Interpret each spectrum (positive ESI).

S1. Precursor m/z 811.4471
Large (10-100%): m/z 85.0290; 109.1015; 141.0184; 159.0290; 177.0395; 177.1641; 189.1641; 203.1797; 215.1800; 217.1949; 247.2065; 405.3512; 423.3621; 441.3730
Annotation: Assigned ions: 441.3730 C30H49O2+, 423.3621 C30H47O+, 159.0290 C6H7O5+, 141.0184 C6H5O4+. [M+H]+ of C42H66O15; probably CC1(C)CC(O)C2(C)CCC3(C)C(=CCC4C5(C)CCC(OC6OC(C(=O)O)C(O)C(O)C6OC6OC(C(=O)O)C(O)C(O)C6O)C(C)(CO)C5CCC43C)C2C1 or a near isomer. RT = 6.7 min

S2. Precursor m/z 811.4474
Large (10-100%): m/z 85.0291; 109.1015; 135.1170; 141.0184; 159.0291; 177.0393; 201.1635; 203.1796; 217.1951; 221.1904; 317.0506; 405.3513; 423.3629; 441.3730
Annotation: Assigned ions: 423.3629 C30H47O+, 141.0184 C6H5O4+. [M+H]+ of C42H66O15; probably CC1(C)CC(O)C2(C)CCC3(C)C(=CCC4C5(C)CCC(OC6OC(C(=O)O)C(O)C(O)C6OC6OC(C(=O)O)C(O)C(O)C6O)C(C)(CO)C5CCC43C)C2C1 or a near isomer. RT = 6.7 min

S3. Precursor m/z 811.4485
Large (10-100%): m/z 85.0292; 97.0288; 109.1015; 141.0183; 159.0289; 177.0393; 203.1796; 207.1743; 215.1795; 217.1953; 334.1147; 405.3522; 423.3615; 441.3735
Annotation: Assigned ions: 423.3615 C30H47O+, 141.0183 C6H5O4+. [M+H]+ of C42H66O15; probably CC1(C)CC(O)C2(C)CCC3(C)C(=CCC4C5(C)CCC(OC6OC(C(=O)O)C(O)C(O)C6OC6OC(C(=O)O)C(O)C(O)C6O)C(C)(CO)C5CCC43C)C2C1 or a near isomer. RT = 6.8 min

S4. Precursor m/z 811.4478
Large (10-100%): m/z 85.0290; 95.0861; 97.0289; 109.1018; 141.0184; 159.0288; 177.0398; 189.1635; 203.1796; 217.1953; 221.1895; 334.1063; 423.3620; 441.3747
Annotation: Main product ions: 441.3747 C30H49O2+, 423.3620 C30H47O+, 141.0184 C6H5O4+, 85.0290 C4H5O2+. [M+H]+ of C42H66O15; probably CC1(C)CC(O)C2(C)CCC3(C)C(=CCC4C5(C)CCC(OC6OC(C(=O)O)C(O)C(O)C6OC6OC(C(=O)O)C(O)C(O)C6O)C(C)(CO)C5CCC43C)C2C1 or a near isomer. RT = 6.8 min

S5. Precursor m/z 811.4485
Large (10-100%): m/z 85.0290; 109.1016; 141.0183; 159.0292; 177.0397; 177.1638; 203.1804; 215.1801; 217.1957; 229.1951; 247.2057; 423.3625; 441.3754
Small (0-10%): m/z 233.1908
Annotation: Peaks explained: 441.3754 C30H49O2+, 423.3625 C30H47O+, 203.1804 C15H23+, 159.0292 C6H7O5+, 141.0183 C6H5O4+, 85.0290 C4H5O2+. [M+H]+ of C42H66O15; probably CC1(C)CC(O)C2(C)CCC3(C)C(=CCC4C5(C)CCC(OC6OC(C(=O)O)C(O)C(O)C6OC6OC(C(=O)O)C(O)C(O)C6O)C(C)(CO)C5CCC43C)C2C1 or a near isomer. RT = 6.9 min

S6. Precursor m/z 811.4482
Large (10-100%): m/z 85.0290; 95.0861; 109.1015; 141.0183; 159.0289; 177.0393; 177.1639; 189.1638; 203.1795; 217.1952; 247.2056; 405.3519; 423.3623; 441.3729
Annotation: Fragments: 423.3623 C30H47O+, 141.0183 C6H5O4+. [M+H]+ of C42H66O15; probably CC1(C)CC(O)C2(C)CCC3(C)C(=CCC4C5(C)CCC(OC6OC(C(=O)O)C(O)C(O)C6OC6OC(C(=O)O)C(O)C(O)C6O)C(C)(CO)C5CCC43C)C2C1 or a near isomer. RT = 6.9 min

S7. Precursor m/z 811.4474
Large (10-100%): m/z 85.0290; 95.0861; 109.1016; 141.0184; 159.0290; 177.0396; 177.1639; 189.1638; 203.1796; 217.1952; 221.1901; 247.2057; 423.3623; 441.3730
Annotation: [M+H]+ of C42H66O15; probably CC1(C)CC(O)C2(C)CCC3(C)C(=CCC4C5(C)CCC(OC6OC(C(=O)O)C(O)C(O)C6OC6OC(C(=O)O)C(O)C(O)C6O)C(C)(CO)C5CCC43C)C2C1 or a near isomer. RT = 6.9 min

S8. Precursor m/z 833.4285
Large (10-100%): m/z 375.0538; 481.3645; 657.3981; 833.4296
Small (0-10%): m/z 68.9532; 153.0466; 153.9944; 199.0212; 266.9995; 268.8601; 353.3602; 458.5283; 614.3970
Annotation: Assigned ions: 481.3645 C30H50NaO3+, 375.0538 C12H16NaO12+. Tentatively CC1(C)CC(O)C2(C)CCC3(C)C(=CCC4C5(C)CCC(OC6OC(C(=O)O)C(O)C(O)C6OC6OC(C(=O)O)C(O)C(O)C6O)C(C)(CO)C5CCC43C)C2C1 or a related isomer (C42H66O15, [M+Na]+). Class: Prenol lipids. RT = 6.9 min.
Possible structures for C42H66O15 [M+Na]+ (probability): 0.59 CC1(C)CC(O)C2(C)CCC3(C)C(=CCC4C5(C)CCC(OC6OC(C(=O)O)C(O)C(O)C6OC6OC(C(=O)O)C(O)C(O)C6O)C(C)(CO)C5CCC43C)C2C1; 0.09 CC1(C)CC(O)C2(C)CCC3(C)C(=CCC4C5(CO)CCC(OC6OC(C(=O)O)C(O)C(O)C6OC6OC(C(=O)O)C(O)C(O)C6O)C(C)(C)C5CCC43C)C2C1; 0.32 not listed

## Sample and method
Organism: Glycyrrhiza glabra
Instrument: Orbitrap Fusion
Study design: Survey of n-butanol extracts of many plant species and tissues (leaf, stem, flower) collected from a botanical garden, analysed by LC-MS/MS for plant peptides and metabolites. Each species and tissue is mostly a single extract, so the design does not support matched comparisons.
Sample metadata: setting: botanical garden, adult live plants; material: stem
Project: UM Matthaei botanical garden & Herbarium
